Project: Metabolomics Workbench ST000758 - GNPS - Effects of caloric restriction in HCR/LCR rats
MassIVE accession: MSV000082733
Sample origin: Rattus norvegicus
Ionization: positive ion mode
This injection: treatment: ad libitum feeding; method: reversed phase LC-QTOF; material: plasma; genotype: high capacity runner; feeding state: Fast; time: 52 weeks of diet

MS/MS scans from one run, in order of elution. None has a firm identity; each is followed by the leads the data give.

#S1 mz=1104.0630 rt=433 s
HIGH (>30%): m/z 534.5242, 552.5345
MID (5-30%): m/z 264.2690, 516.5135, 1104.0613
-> Best ion formula, uncertain: C70H139N2O6+. Some main peaks are unassigned, so the spectrum may be mixed.

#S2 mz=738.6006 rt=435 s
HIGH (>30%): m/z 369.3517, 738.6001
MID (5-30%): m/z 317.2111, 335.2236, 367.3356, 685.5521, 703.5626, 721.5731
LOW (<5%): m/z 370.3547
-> [M+NH4]+ of C47H76O5; a weak lead is CCCCCC(O)C=CC1C(O)CC(=O)C1CC=CCCCC(=O)OC1CCC2(C)C(=CCC3C2CCC2(C)C(C(C)CCCC(C)C)CCC32)C1 or something close to it. (p = 0.51).
Fragment ions: m/z 317.2111 C20H29O3+; m/z 335.2236 C20H31O4+; m/z 367.3356 C27H43+; m/z 369.3517 C27H45+; m/z 738.6001 C47H80NO5+ precursor
Chance of each structure for C47H76O5 [M+NH4]+: 0.30 CCCCCC(O)C=CC1C(O)CC(=O)C1CC=CCCCC(=O)OC1CCC2(C)C(=CCC3C2CCC2(C)C(C(C)CCCC(C)C)CCC32)C1; 0.70 none of these

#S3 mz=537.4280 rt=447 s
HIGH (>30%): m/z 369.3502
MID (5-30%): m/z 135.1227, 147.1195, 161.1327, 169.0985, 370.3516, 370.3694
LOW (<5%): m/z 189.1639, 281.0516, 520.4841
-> Best ion formula, uncertain: C34H58NaO3+. (p = 0.59).
Fragment ions: m/z 161.1327 C12H17+; m/z 189.1639 C14H21+

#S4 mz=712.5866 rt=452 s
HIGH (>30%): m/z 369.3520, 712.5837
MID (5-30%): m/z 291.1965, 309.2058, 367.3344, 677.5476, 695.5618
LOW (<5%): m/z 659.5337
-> Likely formula C45H74O5 ([M+NH4]+, ion C45H78NO5+). (p = 0.82).
Fragment ions: m/z 291.1965 C18H27O3+; m/z 309.2058 C18H29O4+; m/z 367.3344 C27H43+; m/z 369.3520 C27H45+; m/z 677.5476 C45H73O4+ loss of H2O + NH3; m/z 695.5618 C45H75O5+ loss of NH3; m/z 712.5837 C45H78NO5+ precursor
Chance of each structure for C45H74O5 [M+NH4]+: 0.26 CCCCCC(O)C=CC1C(O)CC(O)C1CC=CCC(=O)OC1CCC2(C)C(=CCC3C2CCC2(C)C(C(C)CCCC(C)C)CCC32)C1; 0.74 none of these

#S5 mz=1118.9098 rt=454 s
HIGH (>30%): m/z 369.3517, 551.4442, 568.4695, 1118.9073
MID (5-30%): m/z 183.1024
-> A weak lead: CE 10:3;O, C37H58O3, [2M+NH4]+. This ion alone may not settle the call. (p = 0.66).
Fragment ions: m/z 183.1024 C10H15O3+; m/z 369.3517 C27H45+; m/z 1118.9073 C74H120NO6+ precursor

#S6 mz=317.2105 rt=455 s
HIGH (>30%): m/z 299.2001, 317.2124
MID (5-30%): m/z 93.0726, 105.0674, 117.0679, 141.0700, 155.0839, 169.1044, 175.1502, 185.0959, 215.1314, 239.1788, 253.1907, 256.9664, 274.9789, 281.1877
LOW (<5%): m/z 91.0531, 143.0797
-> Likely formula C20H28O3 ([M+H]+, ion C20H29O3+).

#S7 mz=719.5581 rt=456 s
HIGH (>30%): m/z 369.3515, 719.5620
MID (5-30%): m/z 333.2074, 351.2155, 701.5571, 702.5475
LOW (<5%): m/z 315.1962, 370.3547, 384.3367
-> Likely formula C47H74O5 ([M+H]+, ion C47H75O5+). Likely class: Steroids and steroid derivatives. (p = 0.85).
Fragment ions: m/z 315.1962 C20H27O3+; m/z 333.2074 C20H29O4+; m/z 351.2155 C20H31O5+; m/z 369.3515 C27H45+; m/z 719.5620 C47H75O5+ precursor

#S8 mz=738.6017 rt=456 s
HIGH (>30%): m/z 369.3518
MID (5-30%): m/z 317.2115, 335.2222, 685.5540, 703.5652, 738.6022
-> [M+NH4]+ of C47H76O5; a weak lead is CCCCCC(O)C=CC1C(O)CC(=O)C1CC=CCCCC(=O)OC1CCC2(C)C(=CCC3C2CCC2(C)C(C(C)CCCC(C)C)CCC32)C1 or something close to it. (p = 0.51).
Fragment ions: m/z 317.2115 C20H29O3+; m/z 335.2222 C20H31O4+; m/z 369.3518 C27H45+; m/z 685.5540 C47H73O3+ loss of 2 H2O + NH3; m/z 703.5652 C47H75O4+ loss of H2O + NH3; m/z 738.6022 C47H80NO5+ precursor
Chance of each structure for C47H76O5 [M+NH4]+: 0.30 CCCCCC(O)C=CC1C(O)CC(=O)C1CC=CCCCC(=O)OC1CCC2(C)C(=CCC3C2CCC2(C)C(C(C)CCCC(C)C)CCC32)C1; 0.70 none of these

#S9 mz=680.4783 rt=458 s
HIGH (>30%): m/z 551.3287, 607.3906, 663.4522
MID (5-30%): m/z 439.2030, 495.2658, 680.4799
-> [M+NH4]+ of C42H63O4P; probably Tris(2,4-di-tert-butylphenyl)phosphate, CC(C)(C)c1ccc(OP(=O)(Oc2ccc(C(C)(C)C)cc2C(C)(C)C)Oc2ccc(C(C)(C)C)cc2C(C)(C)C)c(C(C)(C)C)c1 or a near isomer. (p = 0.78).
Fragment ions: m/z 439.2030 C26H32O4P+; m/z 495.2658 C30H40O4P+; m/z 551.3287 C34H48O4P+; m/z 607.3906 C38H56O4P+ loss of C4H11N; m/z 663.4522 C42H64O4P+ loss of NH3; m/z 680.4799 C42H67NO4P+ precursor
Chance of each structure for C42H63O4P [M+NH4]+: 0.36 Tris(2,4-di-tert-butylphenyl)phosphate, CC(C)(C)c1ccc(OP(=O)(Oc2ccc(C(C)(C)C)cc2C(C)(C)C)Oc2ccc(C(C)(C)C)cc2C(C)(C)C)c(C(C)(C)C)c1; 0.04 tris(3,5-ditert-butylphenyl) phosphate, CC(C)(C)c1cc(OP(=O)(Oc2cc(C(C)(C)C)cc(C(C)(C)C)c2)Oc2cc(C(C)(C)C)cc(C(C)(C)C)c2)cc(C(C)(C)C)c1; 0.60 none of these

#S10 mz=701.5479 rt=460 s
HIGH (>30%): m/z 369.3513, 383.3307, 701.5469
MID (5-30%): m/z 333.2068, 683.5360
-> Best ion formula, uncertain: C47H73O4+. This scan alone may not settle the call. (p = 0.75).
Fragment ions: m/z 333.2068 C20H29O4+; m/z 369.3513 C27H45+; m/z 383.3307 C27H43O+; m/z 701.5469 C47H73O4+ precursor

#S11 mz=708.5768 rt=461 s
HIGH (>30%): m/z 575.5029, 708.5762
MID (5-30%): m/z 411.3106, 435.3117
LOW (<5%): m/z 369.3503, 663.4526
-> Likely formula C42H74O7 ([M+NH4]+, ion C42H78NO7+). Likely class: Glycerolipids. (p = 0.96).
Fragment ions: m/z 369.3503 C27H45+; m/z 411.3106 C24H43O5+; m/z 435.3117 C26H43O5+; m/z 575.5029 C37H67O4+; m/z 708.5762 C42H78NO7+ precursor

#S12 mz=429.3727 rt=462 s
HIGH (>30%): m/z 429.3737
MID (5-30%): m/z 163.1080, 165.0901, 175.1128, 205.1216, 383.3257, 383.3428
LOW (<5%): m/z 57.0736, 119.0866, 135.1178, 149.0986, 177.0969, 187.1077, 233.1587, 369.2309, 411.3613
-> Composition C29H49O2+; not identified further.

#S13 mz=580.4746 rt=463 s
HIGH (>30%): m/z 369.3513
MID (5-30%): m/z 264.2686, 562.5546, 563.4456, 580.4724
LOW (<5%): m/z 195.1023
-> [M+NH4]+ of C38H58O3; a weak lead is CCCCOc1ccc(C(=O)OC2CCC3(C)C(=CCC4C3CCC3(C)C(C(C)CCCC(C)C)CCC43)C2)cc1 or something close to it. (p = 0.51).
Fragment ions: m/z 195.1023 C11H15O3+; m/z 264.2686 C18H34N+; m/z 369.3513 C27H45+; m/z 563.4456 C38H59O3+ loss of NH3; m/z 580.4724 C38H62NO3+ precursor
Chance of each structure for C38H58O3 [M+NH4]+: 0.38 CCCCOc1ccc(C(=O)OC2CCC3(C)C(=CCC4C3CCC3(C)C(C(C)CCCC(C)C)CCC43)C2)cc1; 0.07 CC(C)CCCC(C)C1CCC2C3CC=C4CC(OC(=O)c5ccccc5CCCCO)CCC4(C)C3CCC12C; 0.55 none of these

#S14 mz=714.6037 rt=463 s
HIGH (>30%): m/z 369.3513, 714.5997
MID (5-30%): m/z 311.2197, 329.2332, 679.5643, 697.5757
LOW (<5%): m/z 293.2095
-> A weak lead: CE 18:2;O3, C45H76O5, [M+NH4]+. (p = 0.54).
Fragment ions: m/z 329.2332 C18H33O5+; m/z 369.3513 C27H45+; m/z 679.5643 C45H75O4+ loss of H2O + NH3; m/z 697.5757 C45H77O5+ loss of NH3; m/z 714.5997 C45H80NO5+ precursor

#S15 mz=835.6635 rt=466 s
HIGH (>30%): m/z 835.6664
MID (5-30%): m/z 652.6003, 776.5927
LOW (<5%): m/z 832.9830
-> Likely the lipid SM 42:2;O2 (C47H93N2O6P, [M+Na]+). (p = 0.81).
Fragment ions: m/z 776.5927 C44H84NNaO6P+ loss of C3H9N; m/z 835.6664 C47H93N2NaO6P+ precursor

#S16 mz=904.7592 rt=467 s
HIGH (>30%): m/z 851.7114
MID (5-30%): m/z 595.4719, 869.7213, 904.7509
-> Best ion formula, uncertain: C55H102NO8+.
Fragment ions: m/z 851.7114 C55H95O6+ loss of 2 H2O + NH3; m/z 869.7213 C55H97O7+ loss of H2O + NH3

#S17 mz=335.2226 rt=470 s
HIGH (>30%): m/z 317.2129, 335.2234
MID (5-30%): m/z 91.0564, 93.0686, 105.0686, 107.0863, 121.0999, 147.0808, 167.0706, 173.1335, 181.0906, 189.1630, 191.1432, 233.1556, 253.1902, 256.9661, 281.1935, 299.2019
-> Composition C20H31O4+; not identified further. (p = 1.00).
Fragment ions: m/z 107.0863 C8H11+; m/z 147.0808 C10H11O+; m/z 167.0706 C9H11O3+; m/z 173.1335 C13H17+; m/z 189.1630 C14H21+; m/z 191.1432 C13H19O+; m/z 233.1556 C15H21O2+; m/z 299.2019 C20H27O2+ loss of 2 H2O; m/z 317.2129 C20H29O3+ loss of H2O; m/z 335.2234 C20H31O4+ precursor
Chance of each structure for C20H32O5 [M+H-H2O]+: 0.30 PGI2, CCCCCC(O)C=CC1C(O)CC2OC(=CCCCC(=O)O)CC21; 0.07 Prostaglandin E2, CCCCCC(O)C=CC1C(O)CC(=O)C1CC=CCCCC(=O)O; 0.63 none of these

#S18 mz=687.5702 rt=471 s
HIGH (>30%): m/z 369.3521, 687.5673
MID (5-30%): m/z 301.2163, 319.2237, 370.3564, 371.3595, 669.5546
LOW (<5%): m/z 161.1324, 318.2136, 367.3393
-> Likely formula C47H74O3 ([M+H]+, ion C47H75O3+). This scan alone may not settle the call. (p = 0.84).
Fragment ions: m/z 161.1324 C12H17+; m/z 301.2163 C20H29O2+; m/z 367.3393 C27H43+; m/z 369.3521 C27H45+; m/z 687.5673 C47H75O3+ precursor

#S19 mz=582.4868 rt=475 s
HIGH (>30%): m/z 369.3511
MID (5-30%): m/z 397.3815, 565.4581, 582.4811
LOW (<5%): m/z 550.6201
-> Likely formula C38H60O3 ([M+NH4]+, ion C38H64NO3+). Likely class: Steroids and steroid derivatives. (p = 0.89).
Fragment ions: m/z 369.3511 C27H45+; m/z 397.3815 C29H49+
Chance of each structure for C38H60O3 [M+NH4]+: 0.07 CC(C)CCCC(C)C1CCC2C3CC=C4CC(OC(=O)C56CC7CC(CC(C7)C5O)C6)CCC4(C)C3CCC12C (in silico); 0.04 CCCCCCc1ccc(C(=O)OC2CCC3(C)C(=CCC4C3CCC3(C)C(C(C)CCCC(C)C)CCC43)C2)o1 (in silico); 0.89 none of these

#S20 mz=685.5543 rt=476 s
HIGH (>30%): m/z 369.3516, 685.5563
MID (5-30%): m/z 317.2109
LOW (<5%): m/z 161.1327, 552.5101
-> Best ion formula, uncertain: C47H73O3+. (p = 0.57).
Fragment ions: m/z 161.1327 C12H17+; m/z 317.2109 C20H29O3+; m/z 369.3516 C27H45+; m/z 685.5563 C47H73O3+ precursor
Chance of each structure: 0.12 CCCCCC(O)C=CC1C(=O)C=CC1CC=CCCCC(=O)OC1CCC2(C)C(=CCC3C2CCC2(C)C(C(C)CCCC(C)C)CCC32)C1 as [M+H-H2O]+; 0.05 CCCCCC=CC=C1C(=O)C=CC1CC=CCCCC(=O)OC1CCC2(C)C(=CCC3C2CCC2(C)C(C(C)CCCC(C)C)CCC32)C1 as [M+H]+ (in silico); 0.05 CCCCCC(O)C=CC1C(O)CC(=O)C1CC=CCCCC(=O)OC1CCC2(C)C(=CCC3C2CCC2(C)C(C(C)CCCC(C)C)CCC32)C1 as [M+H-2H2O]+; 0.78 none of these

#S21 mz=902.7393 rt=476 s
HIGH (>30%): m/z 867.7038, 902.7318
MID (5-30%): m/z 277.2184, 573.4874, 589.4819, 611.4641, 849.6978, 885.7073
-> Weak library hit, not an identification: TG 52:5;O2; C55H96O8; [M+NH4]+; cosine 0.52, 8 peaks. Formula: undetermined. Precursor loses H2O + NH3 to 867.7038.

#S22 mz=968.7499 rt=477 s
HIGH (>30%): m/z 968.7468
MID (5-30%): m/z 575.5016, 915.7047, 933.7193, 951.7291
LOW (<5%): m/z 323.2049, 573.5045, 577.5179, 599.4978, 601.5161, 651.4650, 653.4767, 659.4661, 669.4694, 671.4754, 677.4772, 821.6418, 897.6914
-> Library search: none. Formula: undetermined. Precursor loses NH3 to 951.7291, H2O + NH3 to 933.7193.

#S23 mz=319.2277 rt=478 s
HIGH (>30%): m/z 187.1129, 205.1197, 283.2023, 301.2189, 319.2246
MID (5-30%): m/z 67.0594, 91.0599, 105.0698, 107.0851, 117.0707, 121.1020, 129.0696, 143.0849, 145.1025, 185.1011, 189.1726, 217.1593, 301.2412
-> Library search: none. Formula: undetermined. Precursor loses H2O to 301.2189. Low-mass fragments fit 145.1025 C11H13+, 129.0696 C10H9+, 121.1020 C9H13+, 117.0707 C9H9+, 107.0851 C8H11+, 105.0698 C8H9+.

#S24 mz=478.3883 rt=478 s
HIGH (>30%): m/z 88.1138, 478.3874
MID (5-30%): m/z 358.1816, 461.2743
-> Best ion formula, uncertain: C29H52NO4+. This scan alone may not settle the call. Some main peaks are unassigned, so the spectrum may be mixed.

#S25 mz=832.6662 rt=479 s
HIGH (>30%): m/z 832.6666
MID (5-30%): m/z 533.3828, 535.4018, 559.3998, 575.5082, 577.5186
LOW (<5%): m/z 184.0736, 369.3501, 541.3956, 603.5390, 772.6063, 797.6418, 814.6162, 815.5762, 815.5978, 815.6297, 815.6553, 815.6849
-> Best ion formula, uncertain: C50H90NO8+. (p = 0.68).
Fragment ions: m/z 184.0736 C9H12O4+•; m/z 369.3501 C27H45+; m/z 533.3828 C32H53O6+; m/z 535.4018 C32H55O6+; m/z 559.3998 C34H55O6+; m/z 575.5082 C37H67O4+; m/z 577.5186 C37H69O4+; m/z 603.5390 C39H71O4+; m/z 772.6063 C47H82NO7+ loss of C3H8O; m/z 832.6666 C50H90NO8+ precursor
